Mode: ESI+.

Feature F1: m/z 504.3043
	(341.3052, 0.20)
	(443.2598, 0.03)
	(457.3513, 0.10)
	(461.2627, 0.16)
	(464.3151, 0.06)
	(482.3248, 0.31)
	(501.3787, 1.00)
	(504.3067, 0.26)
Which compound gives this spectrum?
Ion formula probably C23H48NNaO7P+. This scan alone may not settle the call. Some main peaks are unassigned, so the spectrum may be mixed. RT 2.5 min.

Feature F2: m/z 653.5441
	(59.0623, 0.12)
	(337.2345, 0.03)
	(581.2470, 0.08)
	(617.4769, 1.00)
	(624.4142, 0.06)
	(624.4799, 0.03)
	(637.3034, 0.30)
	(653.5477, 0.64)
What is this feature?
Ion formula probably C38H73N2O6+. Another ion of the same compound would help confirm this. Some main peaks are unassigned, so the spectrum may be mixed. RT 2.5 min.

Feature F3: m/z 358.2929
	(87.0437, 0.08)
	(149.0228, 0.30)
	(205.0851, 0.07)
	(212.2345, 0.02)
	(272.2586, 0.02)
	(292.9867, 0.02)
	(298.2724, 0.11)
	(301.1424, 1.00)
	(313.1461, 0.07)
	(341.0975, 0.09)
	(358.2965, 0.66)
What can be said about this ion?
Ion formula probably C20H40NO4+. This scan alone may not settle the call. RT 2.8 min.

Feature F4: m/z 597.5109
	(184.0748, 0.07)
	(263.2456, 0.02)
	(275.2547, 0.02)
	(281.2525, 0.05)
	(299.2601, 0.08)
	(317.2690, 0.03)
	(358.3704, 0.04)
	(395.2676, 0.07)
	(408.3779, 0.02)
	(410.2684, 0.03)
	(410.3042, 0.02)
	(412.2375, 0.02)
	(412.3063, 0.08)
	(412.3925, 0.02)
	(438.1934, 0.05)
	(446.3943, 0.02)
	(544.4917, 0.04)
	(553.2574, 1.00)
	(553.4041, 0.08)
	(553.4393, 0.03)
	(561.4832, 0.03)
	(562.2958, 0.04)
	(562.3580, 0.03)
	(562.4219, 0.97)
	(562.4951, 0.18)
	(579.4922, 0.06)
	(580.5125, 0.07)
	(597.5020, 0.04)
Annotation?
Ion formula probably C36H69O6+. Some main peaks are unassigned, so the spectrum may be mixed. RT 3.1 min.

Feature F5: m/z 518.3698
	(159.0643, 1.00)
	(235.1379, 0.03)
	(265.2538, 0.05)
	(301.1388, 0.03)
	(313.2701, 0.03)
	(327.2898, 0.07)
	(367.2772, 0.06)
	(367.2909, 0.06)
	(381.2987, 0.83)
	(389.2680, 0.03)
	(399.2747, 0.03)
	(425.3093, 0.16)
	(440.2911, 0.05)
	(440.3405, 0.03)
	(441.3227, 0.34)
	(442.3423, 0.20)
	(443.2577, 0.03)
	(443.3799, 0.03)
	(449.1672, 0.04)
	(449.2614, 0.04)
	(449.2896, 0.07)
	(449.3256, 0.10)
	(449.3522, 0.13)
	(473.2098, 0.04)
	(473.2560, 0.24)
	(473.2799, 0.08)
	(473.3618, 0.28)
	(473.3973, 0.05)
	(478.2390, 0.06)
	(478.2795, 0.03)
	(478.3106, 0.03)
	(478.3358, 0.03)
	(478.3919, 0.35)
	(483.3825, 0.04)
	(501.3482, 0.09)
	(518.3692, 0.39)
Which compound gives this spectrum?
Ion formula probably C27H52NO8+. RT 3.1 min.
Annotated peaks: 159.0643: C7H11O4+; 265.2538: C18H33O+; 327.2898: C20H39O3+; 381.2987: C23H41O4+; 425.3093: C21H45O8+ (loss of C6H7N); 441.3227: C25H45O6+ (loss of C2H7NO2); 518.3692: C27H52NO8+ (precursor)
Possible structures for C27H48O8 [M+NH4]+ (probability): 2,3-diacetyloxypropyl 12-acetyloxyoctadecanoate, CCCCCCC(CCCCCCCCCCC(=O)OCC(COC(C)=O)OC(C)=O)OC(C)=O: 0.39; something else: 0.61

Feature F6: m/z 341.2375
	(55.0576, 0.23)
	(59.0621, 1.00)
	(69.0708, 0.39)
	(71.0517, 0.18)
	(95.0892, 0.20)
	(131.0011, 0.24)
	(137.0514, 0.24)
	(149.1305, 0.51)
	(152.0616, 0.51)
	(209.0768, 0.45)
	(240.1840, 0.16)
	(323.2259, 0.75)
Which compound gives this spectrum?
Losses from the precursor: H2O to 323.2259. Small ions: 69.0708 C5H9+. RT 3.2 min.

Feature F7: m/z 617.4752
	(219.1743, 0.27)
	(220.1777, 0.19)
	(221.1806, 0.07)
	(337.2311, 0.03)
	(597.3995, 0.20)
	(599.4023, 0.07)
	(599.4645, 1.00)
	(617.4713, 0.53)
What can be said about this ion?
Candidate ion formulas, none certain: C33H65N2O8+ 0.46. Losses from the precursor: H2O to 599.4645. RT 3.2 min.

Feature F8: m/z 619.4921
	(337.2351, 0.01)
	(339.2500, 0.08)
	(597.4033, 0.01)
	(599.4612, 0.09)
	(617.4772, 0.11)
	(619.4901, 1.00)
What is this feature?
Candidate ion formulas, none certain: C36H68NaO6+ 0.09. RT 3.2 min.

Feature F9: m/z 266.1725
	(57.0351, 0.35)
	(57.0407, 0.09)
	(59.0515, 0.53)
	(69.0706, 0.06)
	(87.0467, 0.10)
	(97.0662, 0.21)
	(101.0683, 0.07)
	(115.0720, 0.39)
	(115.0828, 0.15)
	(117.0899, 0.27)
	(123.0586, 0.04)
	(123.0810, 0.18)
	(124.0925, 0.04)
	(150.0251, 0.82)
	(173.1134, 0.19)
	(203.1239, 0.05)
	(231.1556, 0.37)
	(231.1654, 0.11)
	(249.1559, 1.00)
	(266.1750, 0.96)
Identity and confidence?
Small ions: 69.0706 C5H9+. RT 3.2 min.

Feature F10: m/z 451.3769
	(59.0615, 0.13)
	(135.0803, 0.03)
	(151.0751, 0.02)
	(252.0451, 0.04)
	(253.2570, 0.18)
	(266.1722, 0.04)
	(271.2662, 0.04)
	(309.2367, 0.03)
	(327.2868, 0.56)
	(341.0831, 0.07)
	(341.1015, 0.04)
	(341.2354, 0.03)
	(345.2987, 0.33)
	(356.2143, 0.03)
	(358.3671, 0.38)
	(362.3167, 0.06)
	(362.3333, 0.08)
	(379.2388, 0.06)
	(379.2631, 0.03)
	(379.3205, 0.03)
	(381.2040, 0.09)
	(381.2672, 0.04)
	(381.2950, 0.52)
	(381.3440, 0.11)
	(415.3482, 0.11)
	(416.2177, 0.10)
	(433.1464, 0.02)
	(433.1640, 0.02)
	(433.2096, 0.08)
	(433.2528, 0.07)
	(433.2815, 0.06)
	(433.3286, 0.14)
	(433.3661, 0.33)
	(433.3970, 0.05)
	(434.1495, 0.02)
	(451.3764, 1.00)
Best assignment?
Losses from the precursor: H2O to 433.3661. Small ions: 59.0615 C2H7N2+. RT 3.3 min.

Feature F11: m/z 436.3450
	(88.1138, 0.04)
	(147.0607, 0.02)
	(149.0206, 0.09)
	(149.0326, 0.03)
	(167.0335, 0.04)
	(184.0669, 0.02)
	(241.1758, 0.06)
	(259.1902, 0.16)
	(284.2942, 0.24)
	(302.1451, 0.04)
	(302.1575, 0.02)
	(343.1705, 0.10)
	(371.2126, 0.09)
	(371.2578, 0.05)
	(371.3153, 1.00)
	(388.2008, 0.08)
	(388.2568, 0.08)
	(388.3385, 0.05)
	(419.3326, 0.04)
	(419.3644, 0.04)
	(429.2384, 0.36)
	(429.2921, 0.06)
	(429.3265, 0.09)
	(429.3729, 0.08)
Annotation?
Ion formula probably C26H46NO4+. This spectrum alone may not be enough to confirm it. RT 3.4 min.
Annotated peaks: 259.1902: C14H27O4+; 284.2942: C18H38NO+; 371.3153: C22H43O4+ (loss of C4H3N)

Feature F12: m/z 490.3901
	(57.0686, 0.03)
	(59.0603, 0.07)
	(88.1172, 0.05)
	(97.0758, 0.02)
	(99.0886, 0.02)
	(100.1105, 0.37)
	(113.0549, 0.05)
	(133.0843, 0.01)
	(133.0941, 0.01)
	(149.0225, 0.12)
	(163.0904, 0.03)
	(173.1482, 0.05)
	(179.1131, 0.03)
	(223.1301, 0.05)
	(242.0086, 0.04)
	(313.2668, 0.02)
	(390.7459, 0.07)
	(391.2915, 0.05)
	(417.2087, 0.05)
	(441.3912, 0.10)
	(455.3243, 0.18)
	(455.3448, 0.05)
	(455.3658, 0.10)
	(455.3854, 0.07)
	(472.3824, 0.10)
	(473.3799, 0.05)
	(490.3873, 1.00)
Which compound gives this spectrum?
Small ions: 97.0758 C5H9N2+, 59.0603 C2H7N2+. RT 3.6 min.

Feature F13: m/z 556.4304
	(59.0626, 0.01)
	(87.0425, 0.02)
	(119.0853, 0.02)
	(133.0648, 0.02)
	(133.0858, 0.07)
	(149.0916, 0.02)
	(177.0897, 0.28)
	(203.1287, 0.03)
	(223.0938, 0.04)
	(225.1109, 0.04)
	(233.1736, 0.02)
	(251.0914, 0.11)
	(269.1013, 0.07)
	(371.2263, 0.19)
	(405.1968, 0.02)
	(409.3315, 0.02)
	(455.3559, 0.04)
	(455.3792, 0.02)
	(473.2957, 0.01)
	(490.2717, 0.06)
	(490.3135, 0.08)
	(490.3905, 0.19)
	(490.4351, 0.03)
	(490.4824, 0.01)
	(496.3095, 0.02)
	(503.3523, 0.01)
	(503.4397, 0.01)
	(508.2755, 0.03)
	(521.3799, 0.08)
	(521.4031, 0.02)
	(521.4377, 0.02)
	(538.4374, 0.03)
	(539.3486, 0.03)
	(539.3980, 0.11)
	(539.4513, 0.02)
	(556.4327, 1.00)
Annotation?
Small ions: 149.0916 C5H13N2O3+, 119.0853 C9H11+. RT 3.6 min.

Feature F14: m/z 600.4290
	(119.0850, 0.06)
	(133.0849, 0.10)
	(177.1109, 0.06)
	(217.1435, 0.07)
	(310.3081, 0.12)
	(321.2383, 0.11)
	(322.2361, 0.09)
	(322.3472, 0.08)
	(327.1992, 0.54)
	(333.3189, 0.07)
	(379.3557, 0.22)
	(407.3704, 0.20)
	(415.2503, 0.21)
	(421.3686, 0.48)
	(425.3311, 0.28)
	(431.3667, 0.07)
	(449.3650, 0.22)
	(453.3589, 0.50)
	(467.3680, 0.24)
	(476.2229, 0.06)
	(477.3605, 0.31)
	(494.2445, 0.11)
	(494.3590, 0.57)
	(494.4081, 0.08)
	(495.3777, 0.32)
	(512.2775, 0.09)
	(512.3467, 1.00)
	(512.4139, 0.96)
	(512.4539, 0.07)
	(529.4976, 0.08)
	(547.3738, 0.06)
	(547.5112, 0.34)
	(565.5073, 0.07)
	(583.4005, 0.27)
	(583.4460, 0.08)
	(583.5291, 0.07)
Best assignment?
Losses from the precursor: NH3 to 583.4005. Small ions: 119.0850 C9H11+. RT 3.8 min.

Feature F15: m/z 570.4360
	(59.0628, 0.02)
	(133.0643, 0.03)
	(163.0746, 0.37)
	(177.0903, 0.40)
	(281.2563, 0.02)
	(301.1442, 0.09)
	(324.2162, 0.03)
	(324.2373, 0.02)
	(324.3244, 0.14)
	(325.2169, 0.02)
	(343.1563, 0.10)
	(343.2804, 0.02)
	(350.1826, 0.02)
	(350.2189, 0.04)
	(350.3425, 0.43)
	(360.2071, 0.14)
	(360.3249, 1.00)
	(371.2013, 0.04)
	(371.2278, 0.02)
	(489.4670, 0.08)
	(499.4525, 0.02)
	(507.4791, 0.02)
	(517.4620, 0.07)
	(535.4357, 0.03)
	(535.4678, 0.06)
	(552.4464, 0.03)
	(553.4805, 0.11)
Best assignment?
Candidate ion formulas, none certain: C32H60NO7+ 0.42. RT 4.0 min.

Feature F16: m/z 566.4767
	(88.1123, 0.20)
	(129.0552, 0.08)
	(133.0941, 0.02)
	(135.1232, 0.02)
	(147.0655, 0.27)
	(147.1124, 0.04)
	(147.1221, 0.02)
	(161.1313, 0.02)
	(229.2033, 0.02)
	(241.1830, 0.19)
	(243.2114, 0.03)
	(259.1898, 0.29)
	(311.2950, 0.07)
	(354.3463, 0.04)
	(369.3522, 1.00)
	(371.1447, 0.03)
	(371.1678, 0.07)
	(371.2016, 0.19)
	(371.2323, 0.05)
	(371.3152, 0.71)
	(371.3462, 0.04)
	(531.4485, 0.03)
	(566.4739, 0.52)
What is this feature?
Small ions: 129.0552 C6H9O3+, 88.1123 C5H14N+. RT 4.1 min.

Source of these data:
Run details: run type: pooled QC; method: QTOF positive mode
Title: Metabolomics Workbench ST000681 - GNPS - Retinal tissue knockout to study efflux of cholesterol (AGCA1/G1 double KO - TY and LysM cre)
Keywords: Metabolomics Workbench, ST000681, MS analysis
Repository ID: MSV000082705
